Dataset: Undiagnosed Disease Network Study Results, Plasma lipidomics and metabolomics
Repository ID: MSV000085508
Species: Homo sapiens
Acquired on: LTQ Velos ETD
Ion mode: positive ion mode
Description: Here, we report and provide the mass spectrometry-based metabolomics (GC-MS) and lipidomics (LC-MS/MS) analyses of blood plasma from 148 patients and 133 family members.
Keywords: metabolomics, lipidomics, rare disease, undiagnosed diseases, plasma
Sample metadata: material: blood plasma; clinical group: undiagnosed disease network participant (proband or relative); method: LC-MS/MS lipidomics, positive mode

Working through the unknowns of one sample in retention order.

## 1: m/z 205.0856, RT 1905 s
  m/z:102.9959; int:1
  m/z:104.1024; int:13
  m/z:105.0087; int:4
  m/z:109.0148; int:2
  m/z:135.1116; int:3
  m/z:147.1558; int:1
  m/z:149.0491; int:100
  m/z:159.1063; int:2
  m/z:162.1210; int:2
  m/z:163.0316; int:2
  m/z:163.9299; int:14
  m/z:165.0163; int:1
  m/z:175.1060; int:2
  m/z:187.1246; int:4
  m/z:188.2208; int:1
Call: Composition C12H13O3+; not identified further. A better scan would help confirm this. Some main peaks are unassigned, so the spectrum may be mixed.

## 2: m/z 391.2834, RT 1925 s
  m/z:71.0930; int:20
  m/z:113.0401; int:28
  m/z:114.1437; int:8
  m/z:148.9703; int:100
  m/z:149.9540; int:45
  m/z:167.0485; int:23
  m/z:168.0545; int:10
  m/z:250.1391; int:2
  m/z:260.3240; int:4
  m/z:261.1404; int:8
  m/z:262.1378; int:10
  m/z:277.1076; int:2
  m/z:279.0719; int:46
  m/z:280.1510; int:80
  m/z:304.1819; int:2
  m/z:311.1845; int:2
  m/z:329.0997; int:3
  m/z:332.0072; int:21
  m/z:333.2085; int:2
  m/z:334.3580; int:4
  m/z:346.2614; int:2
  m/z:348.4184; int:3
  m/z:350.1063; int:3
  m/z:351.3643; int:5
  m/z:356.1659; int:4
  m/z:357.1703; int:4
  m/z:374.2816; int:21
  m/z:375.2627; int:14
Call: Composition C24H39O4+; not identified further. A better scan would help confirm this. Some main peaks are unassigned, so the spectrum may be mixed.

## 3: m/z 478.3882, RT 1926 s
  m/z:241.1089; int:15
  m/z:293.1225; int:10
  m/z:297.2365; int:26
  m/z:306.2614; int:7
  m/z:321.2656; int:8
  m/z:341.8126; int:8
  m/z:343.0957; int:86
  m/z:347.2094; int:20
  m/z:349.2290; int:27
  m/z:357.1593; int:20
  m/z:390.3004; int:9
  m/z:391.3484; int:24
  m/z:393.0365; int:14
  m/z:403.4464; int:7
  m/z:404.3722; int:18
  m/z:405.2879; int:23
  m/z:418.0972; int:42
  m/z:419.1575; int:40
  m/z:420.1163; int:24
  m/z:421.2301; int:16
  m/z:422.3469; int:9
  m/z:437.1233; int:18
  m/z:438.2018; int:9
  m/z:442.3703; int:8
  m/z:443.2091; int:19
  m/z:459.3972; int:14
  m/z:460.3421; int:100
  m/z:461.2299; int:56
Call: Tentative composition C29H52NO4+. Some main peaks are unassigned, so the spectrum may be mixed.

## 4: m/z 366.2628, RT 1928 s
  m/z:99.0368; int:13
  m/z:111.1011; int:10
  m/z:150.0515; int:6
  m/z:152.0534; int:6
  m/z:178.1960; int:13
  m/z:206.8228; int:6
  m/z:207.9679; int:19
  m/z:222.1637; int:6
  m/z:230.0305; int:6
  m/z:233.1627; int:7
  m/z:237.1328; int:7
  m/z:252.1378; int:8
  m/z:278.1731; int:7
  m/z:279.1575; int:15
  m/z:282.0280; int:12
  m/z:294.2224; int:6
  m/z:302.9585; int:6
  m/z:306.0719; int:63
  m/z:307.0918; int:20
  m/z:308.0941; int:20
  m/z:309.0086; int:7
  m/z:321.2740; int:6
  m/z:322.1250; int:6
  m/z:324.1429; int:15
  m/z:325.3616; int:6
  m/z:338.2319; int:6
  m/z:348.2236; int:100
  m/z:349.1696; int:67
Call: Tentative composition C21H36NO4+. A better scan would help confirm this. Some main peaks are unassigned, so the spectrum may be mixed.

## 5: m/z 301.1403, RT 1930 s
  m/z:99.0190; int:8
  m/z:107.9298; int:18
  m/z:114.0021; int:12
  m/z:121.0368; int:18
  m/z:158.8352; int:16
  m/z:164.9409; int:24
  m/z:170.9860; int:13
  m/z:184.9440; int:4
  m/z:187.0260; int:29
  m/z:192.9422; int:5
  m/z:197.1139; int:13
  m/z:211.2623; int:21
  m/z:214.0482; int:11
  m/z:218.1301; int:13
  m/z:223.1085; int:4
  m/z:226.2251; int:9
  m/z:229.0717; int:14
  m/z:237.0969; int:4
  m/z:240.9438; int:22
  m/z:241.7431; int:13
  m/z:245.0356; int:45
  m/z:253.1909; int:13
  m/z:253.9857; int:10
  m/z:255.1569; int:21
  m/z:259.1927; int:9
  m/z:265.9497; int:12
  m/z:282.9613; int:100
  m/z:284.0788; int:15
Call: Tentative composition C16H22NaO4+. A better scan would help confirm this.

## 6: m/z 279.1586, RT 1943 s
  m/z:90.9217; int:1
  m/z:93.9066; int:1
  m/z:100.0250; int:1
  m/z:149.0233; int:100; assignment:C8H5O3+
  m/z:279.1559; int:3; assignment:C16H23O4+ precursor
Call: Likely formula C16H22O4 ([M+H]+, ion C16H23O4+). Likely class: Benzene and substituted derivatives. (p = 0.81).
Candidates for C16H22O4 [M+H]+, with the chance of each: Dibutyl phthalate, CCCCOC(=O)c1ccccc1C(=O)OCCCC, p=27%; Diisobutyl phthalate, CC(C)COC(=O)c1ccccc1C(=O)OCC(C)C, p=6%; Octyl hydrogen phthalate, CCCCCCCCOC(=O)c1ccccc1C(=O)O, p=6%; other, p=61%

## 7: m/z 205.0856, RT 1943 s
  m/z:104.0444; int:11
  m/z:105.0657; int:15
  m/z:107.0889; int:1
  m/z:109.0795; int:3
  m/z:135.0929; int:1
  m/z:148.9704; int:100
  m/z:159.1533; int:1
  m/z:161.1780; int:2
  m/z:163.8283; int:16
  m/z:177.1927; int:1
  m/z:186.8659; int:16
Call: Tentative composition C12H13O3+. A better scan would help confirm this. Some main peaks are unassigned, so the spectrum may be mixed.

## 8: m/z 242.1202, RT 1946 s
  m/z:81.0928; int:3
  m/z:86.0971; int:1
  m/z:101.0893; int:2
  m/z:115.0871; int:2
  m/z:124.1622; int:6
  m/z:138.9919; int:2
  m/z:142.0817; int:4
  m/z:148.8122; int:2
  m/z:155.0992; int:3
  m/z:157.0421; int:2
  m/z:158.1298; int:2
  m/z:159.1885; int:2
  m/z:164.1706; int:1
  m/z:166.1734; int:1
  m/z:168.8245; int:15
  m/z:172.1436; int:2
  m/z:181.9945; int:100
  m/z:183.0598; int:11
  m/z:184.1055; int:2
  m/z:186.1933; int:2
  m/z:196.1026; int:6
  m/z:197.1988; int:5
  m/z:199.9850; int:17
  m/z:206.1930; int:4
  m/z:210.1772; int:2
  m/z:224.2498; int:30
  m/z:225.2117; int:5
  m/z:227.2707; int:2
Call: Tentative composition C12H20NO2S+. A better scan would help confirm this. Some main peaks are unassigned, so the spectrum may be mixed.

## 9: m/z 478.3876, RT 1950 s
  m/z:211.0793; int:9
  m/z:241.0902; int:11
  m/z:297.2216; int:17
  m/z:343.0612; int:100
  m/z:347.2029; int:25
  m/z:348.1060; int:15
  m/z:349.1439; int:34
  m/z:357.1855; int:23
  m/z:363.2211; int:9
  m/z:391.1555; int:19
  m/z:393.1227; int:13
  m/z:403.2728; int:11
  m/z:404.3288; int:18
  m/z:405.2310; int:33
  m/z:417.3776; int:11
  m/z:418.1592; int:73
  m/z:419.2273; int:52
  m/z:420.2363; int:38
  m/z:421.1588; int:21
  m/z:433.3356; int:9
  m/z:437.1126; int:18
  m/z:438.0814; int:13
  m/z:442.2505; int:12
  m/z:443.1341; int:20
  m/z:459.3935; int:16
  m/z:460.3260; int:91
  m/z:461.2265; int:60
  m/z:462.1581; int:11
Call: Tentative composition C29H52NO4+. A better scan would help confirm this. Some main peaks are unassigned, so the spectrum may be mixed.

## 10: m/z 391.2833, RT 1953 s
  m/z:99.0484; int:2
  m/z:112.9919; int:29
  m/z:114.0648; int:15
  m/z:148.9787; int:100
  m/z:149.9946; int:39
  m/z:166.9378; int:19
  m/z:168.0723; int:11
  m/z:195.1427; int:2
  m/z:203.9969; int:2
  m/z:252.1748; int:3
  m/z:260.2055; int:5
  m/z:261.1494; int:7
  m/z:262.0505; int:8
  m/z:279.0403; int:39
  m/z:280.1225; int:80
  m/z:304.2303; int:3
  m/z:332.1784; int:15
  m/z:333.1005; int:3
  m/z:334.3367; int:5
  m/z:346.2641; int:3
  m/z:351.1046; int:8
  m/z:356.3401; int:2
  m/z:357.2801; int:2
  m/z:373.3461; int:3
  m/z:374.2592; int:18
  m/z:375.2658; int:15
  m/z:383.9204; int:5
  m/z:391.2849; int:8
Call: Tentative composition C24H39O4+. A better scan would help confirm this. Some main peaks are unassigned, so the spectrum may be mixed.

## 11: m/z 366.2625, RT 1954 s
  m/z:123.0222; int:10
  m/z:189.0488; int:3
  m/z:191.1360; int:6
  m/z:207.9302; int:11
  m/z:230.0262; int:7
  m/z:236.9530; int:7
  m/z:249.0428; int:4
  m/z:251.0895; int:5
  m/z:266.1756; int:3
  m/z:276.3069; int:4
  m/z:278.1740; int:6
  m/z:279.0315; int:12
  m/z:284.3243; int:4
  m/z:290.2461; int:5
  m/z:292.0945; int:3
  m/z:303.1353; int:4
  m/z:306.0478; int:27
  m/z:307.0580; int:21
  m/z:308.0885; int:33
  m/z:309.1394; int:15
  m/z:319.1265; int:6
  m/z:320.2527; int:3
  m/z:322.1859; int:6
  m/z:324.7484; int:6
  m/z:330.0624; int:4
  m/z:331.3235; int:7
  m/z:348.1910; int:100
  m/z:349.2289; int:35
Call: Tentative composition C21H36NO4+. A better scan would help confirm this. Some main peaks are unassigned, so the spectrum may be mixed.

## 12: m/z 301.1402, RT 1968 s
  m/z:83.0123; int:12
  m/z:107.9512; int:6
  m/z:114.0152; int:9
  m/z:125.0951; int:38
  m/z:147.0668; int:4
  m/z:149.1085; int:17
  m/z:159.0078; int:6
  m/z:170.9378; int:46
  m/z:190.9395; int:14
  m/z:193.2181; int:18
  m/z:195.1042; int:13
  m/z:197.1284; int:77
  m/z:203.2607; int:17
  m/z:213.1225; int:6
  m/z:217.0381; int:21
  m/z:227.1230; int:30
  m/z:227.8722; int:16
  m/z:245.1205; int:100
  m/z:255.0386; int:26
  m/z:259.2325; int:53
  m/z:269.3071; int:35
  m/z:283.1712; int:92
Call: Tentative composition C16H22NaO4+. A better scan would help confirm this.

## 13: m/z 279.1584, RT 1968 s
  m/z:98.9554; int:1
  m/z:103.1025; int:1
  m/z:139.0726; int:1
  m/z:143.9618; int:1
  m/z:149.0232; int:100; assignment:C8H5O3+
  m/z:172.8143; int:1
  m/z:187.8340; int:1
  m/z:190.2279; int:1
  m/z:195.9717; int:1
  m/z:197.1978; int:1
  m/z:274.7280; int:1
  m/z:279.1562; int:3; assignment:C16H23O4+ precursor
Call: Likely formula C16H22O4 ([M+H]+, ion C16H23O4+). Likely class: Benzene and substituted derivatives. (p = 0.75).
Candidates for C16H22O4 [M+H]+, with the chance of each: Diisobutyl phthalate, CC(C)COC(=O)c1ccccc1C(=O)OCC(C)C, p=28%; Dibutyl phthalate, CCCCOC(=O)c1ccccc1C(=O)OCCCC, p=6%; Octyl hydrogen phthalate, CCCCCCCCOC(=O)c1ccccc1C(=O)O, p=6%; other, p=60%

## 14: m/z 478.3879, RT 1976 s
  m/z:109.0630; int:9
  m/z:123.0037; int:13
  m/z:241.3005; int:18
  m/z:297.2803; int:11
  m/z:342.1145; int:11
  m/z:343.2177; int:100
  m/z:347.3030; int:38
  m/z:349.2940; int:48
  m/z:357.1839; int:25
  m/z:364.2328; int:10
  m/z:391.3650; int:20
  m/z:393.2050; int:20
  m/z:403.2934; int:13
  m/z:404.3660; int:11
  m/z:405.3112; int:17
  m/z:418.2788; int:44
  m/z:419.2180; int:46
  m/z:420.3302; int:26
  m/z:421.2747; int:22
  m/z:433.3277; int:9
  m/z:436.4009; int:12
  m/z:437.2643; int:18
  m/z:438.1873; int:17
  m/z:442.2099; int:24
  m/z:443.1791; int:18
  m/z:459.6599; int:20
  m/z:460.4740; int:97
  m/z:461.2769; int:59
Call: Tentative composition C29H52NO4+. A better scan would help confirm this. Some main peaks are unassigned, so the spectrum may be mixed.

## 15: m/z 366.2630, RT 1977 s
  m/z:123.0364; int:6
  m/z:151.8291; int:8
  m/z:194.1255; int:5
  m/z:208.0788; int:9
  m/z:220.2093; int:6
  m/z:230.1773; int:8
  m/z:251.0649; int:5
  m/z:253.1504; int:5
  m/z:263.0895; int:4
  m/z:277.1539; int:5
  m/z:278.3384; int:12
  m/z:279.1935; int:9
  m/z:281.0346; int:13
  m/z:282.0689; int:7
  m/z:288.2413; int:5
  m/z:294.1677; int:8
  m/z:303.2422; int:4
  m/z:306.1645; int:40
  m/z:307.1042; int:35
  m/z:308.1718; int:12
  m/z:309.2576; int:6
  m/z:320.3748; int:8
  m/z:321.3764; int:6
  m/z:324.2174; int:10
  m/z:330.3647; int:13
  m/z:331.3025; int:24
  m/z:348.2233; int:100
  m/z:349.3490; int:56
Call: Tentative composition C21H36NO4+. A better scan would help confirm this. Some main peaks are unassigned, so the spectrum may be mixed.

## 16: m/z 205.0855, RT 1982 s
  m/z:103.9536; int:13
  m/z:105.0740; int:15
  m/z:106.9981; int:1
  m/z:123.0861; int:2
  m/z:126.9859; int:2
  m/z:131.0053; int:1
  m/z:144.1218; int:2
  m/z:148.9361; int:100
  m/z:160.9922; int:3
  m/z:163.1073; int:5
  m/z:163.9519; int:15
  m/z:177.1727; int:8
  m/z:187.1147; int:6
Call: Composition C12H13O3+; not identified further. A better scan would help confirm this. Some main peaks are unassigned, so the spectrum may be mixed.

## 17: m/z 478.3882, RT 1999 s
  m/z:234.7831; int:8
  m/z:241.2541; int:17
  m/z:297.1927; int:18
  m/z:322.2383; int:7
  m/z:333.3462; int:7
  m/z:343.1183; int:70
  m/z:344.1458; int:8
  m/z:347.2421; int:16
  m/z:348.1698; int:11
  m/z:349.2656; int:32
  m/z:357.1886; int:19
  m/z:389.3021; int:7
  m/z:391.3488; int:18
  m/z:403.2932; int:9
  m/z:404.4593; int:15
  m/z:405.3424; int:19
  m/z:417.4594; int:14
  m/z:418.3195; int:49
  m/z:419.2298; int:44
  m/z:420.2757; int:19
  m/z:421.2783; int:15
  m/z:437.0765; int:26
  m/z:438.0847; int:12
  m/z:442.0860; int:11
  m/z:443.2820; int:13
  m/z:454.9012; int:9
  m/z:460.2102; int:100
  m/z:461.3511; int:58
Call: Tentative composition C29H52NO4+. A better scan would help confirm this. Some main peaks are unassigned, so the spectrum may be mixed.

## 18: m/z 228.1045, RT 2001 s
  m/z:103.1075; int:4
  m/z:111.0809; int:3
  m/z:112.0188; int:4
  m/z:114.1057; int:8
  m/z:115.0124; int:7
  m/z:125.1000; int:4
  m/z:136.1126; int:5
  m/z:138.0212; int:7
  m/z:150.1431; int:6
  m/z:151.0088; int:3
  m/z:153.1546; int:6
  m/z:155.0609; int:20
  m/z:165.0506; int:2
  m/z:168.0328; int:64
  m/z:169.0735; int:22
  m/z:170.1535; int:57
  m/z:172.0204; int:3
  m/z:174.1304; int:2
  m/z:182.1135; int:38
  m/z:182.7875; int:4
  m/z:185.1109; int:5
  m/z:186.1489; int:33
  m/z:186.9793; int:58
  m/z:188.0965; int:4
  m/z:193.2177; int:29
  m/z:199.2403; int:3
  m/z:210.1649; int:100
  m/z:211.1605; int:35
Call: Tentative composition C11H18NO2S+. A better scan would help confirm this. Some main peaks are unassigned, so the spectrum may be mixed.

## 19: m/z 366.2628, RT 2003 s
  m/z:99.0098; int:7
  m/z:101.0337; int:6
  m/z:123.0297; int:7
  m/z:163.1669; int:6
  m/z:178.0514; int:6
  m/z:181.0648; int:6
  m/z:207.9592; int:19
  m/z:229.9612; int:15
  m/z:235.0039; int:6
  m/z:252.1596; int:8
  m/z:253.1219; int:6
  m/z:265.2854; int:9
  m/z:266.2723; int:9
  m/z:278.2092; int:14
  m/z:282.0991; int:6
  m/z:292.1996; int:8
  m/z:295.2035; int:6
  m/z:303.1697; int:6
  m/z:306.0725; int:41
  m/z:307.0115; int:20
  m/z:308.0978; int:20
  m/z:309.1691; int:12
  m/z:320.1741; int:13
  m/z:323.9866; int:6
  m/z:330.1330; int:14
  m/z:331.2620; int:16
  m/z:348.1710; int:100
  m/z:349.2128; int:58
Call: Tentative composition C21H36NO4+. Some main peaks are unassigned, so the spectrum may be mixed.
